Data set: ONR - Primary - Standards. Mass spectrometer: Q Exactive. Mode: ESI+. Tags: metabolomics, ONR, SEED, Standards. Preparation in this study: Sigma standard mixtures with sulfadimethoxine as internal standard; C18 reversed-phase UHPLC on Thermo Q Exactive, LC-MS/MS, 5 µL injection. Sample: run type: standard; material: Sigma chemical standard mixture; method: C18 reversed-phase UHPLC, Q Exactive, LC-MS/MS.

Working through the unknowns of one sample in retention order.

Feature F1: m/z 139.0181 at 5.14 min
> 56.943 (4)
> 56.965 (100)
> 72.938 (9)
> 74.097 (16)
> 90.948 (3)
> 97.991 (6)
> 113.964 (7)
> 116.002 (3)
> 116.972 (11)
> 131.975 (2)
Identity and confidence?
Reads as inorganic or metal-containing ion. (p = 0.80)

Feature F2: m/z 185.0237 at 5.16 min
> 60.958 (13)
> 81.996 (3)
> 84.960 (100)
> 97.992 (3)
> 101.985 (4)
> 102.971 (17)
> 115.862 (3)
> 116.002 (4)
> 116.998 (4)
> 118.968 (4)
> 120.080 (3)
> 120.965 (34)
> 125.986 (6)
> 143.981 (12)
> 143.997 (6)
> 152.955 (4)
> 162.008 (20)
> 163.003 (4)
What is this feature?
Reads as inorganic or metal-containing ion. (p = 0.80)

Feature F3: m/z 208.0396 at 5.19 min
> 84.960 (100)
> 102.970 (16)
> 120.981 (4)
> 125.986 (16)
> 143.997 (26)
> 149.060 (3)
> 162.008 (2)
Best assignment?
Reads as calcium adduct ion (CaC7H10N3O2+). (p = 0.80)

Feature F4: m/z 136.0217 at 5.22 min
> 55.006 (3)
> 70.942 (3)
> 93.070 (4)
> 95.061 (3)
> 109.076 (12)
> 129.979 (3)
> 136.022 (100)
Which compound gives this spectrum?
Reads as inorganic or metal-containing ion. This scan alone may not settle the call. (p = 0.78)

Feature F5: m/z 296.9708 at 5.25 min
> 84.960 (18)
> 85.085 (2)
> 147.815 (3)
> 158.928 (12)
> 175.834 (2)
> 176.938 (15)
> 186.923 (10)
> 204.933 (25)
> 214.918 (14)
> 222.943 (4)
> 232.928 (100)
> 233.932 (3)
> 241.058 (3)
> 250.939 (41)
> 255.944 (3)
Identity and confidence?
Reads as inorganic or metal-containing ion. (p = 0.80)

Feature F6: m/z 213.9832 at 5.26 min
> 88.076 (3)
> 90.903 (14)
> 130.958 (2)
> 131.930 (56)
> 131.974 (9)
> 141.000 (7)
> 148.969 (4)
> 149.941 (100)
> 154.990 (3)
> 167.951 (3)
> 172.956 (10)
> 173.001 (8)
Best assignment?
Reads as inorganic or metal-containing ion. (p = 0.80)

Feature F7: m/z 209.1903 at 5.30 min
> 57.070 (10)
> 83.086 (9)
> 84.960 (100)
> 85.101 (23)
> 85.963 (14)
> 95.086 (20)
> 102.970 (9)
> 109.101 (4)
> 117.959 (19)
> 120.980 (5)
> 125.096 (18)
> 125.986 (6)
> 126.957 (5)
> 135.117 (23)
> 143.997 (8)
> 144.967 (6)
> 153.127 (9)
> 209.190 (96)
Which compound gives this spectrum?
Composition C14H25O+; not identified further. This scan alone may not settle the call.

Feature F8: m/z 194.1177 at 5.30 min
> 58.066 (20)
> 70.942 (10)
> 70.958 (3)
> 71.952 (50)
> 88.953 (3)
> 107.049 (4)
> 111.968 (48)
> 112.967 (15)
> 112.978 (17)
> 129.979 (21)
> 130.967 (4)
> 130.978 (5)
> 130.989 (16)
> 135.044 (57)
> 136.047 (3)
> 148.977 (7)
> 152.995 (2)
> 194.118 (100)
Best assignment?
Likely formula C11H16NO2 ([M]+, ion C11H16NO2+).

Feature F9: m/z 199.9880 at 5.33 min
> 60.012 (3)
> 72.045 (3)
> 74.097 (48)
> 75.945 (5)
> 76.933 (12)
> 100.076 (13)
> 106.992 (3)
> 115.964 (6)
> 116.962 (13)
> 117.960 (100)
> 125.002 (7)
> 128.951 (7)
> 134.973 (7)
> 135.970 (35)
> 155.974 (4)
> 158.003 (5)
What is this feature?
Reads as inorganic or metal-containing ion. (p = 0.80)

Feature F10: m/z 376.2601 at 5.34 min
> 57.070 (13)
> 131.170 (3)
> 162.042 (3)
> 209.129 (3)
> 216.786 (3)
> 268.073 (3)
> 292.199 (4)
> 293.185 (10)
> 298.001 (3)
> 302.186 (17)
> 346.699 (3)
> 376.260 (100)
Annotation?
Likely CC(C)(C)C(=O)Nc1cc(NC(=O)C(C)(C)C)cc(NC(=O)C(C)(C)C)c1 (C21H33N3O3, [M+H]+). (p = 0.71).
Candidates for C21H33N3O3 [M+H]+, with the chance of each: 71% CC(C)(C)C(=O)Nc1cc(NC(=O)C(C)(C)C)cc(NC(=O)C(C)(C)C)c1; 29% none of these
Assigned peaks: m/z 376.260 C21H34N3O3+ (precursor); m/z 302.186 C17H24N3O2+ (C4H10O lost); m/z 293.185 C16H25N2O3+ (C5H9N lost); m/z 209.129 C11H17N2O2+; m/z 162.042 C8H6N2O2+•; m/z 57.070 C4H9+

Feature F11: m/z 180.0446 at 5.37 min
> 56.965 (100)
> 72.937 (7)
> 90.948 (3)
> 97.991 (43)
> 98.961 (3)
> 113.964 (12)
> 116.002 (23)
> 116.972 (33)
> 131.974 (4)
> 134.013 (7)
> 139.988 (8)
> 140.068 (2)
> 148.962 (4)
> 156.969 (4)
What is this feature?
Reads as calcium adduct ion (CaC6H10N3O+). (p = 0.94)

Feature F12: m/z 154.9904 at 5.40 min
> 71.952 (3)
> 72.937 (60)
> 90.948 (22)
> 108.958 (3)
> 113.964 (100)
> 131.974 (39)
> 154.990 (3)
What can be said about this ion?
Reads as inorganic or metal-containing ion. (p = 0.80)

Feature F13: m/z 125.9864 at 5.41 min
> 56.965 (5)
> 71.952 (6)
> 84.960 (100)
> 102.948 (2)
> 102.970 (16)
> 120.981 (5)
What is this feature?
Reads as calcium adduct ion (CaC3H4NO2+). (p = 0.65)

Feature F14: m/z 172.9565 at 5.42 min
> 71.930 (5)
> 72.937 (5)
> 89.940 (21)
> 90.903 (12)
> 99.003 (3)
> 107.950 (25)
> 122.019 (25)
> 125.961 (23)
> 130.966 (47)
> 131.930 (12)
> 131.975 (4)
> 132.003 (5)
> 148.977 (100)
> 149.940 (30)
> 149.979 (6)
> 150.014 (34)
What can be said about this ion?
Reads as inorganic or metal-containing ion. (p = 0.80)

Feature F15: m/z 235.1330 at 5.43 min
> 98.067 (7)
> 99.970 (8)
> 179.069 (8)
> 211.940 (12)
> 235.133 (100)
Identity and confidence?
Composition C14H19O3+; not identified further. This scan alone may not settle the call.

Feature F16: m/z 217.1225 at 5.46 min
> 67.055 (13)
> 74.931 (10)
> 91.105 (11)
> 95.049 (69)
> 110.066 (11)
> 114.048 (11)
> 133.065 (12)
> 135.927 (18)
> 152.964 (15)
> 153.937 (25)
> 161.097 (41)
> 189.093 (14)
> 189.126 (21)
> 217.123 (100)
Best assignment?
Composition C14H17O2+; not identified further. This scan alone may not settle the call.

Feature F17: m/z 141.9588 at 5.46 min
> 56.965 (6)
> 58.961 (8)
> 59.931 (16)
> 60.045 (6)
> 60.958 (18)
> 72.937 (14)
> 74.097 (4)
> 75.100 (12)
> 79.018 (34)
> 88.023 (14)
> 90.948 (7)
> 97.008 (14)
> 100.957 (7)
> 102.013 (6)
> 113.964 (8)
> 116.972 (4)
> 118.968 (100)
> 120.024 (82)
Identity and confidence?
Reads as inorganic or metal-containing ion. (p = 0.80)

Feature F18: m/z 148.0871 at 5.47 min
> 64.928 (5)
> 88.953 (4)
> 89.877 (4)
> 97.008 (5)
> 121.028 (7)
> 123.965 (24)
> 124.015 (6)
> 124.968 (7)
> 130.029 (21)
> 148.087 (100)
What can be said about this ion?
Ion formula probably C8H10N3+. The call may need more than this one scan.

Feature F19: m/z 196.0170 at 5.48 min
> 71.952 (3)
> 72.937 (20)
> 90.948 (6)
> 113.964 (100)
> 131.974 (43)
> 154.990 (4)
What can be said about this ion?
Reads as inorganic or metal-containing ion. (p = 0.80)

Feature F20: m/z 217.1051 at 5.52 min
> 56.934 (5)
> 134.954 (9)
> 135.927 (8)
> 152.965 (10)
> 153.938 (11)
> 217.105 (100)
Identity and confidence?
Reads as inorganic or metal-containing ion. This scan alone may not settle the call. (p = 0.78)

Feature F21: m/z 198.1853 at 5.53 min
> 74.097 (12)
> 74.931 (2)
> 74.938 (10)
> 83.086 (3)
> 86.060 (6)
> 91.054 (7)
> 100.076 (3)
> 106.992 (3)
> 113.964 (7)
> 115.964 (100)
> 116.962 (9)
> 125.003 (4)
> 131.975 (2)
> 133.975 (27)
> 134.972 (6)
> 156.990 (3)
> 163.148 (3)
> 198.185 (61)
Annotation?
Ion formula probably C12H24NO+. The call may need more than this one scan. Much of the strong signal is not assigned to this ion.

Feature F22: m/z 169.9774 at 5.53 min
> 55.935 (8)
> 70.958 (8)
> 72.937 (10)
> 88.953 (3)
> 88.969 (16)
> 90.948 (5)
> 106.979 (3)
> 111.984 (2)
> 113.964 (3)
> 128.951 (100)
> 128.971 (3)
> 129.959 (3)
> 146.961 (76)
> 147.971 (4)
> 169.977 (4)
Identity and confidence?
Reads as inorganic or metal-containing ion. (p = 0.80)

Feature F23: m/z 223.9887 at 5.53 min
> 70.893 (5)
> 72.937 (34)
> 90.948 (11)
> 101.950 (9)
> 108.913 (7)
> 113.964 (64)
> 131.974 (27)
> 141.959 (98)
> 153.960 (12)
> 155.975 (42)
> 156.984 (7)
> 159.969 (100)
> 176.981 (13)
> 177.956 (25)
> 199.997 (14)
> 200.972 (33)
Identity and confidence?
Reads as inorganic or metal-containing ion. (p = 0.80)

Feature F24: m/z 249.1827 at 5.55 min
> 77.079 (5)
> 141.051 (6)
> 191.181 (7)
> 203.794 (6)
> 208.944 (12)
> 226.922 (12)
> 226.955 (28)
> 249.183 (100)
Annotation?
Composition C14H26NaO2+; not identified further. Another ion of the same compound would help confirm this.

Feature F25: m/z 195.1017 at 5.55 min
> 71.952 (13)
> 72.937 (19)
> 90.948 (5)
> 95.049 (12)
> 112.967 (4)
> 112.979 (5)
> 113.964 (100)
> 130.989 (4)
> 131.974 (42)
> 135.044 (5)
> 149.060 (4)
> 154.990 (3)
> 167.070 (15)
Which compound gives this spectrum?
Likely formula C11H14O3 ([M+H]+, ion C11H15O3+). Much of the strong signal is not assigned to this ion.
